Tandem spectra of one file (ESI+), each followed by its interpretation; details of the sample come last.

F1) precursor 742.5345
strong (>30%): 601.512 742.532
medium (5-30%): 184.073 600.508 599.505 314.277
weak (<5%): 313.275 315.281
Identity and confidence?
Ion formula probably C39H78NNaO8P+. This ion alone may not settle the call. Estimated probability 0.60. Elutes at 6.4 min.
Annotated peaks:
742.532 C39H78NNaO8P+ precursor
313.275 C19H37O3+

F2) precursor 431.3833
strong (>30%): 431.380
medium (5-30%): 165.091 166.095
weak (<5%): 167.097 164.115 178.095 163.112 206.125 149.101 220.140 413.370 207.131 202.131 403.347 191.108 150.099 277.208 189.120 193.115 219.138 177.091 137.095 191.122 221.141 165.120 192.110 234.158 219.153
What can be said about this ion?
Formula candidates: C24H51N2O4+ (score 0.10, explains 66%). Mass differences fit H2O to 413.370. Elutes at 6.9 min.

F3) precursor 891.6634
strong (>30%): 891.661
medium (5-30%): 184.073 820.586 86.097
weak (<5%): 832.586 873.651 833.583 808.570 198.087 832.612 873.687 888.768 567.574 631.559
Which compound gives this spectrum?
Mass differences fit H2O to 873.651, C3H9N to 832.586. By mass alone: 86.097 C5H12N+. Elutes at 6.3 min.

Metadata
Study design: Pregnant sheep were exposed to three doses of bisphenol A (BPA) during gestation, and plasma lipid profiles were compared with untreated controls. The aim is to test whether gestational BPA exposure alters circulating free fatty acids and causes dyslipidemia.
This injection: run type: pooled QC
Project: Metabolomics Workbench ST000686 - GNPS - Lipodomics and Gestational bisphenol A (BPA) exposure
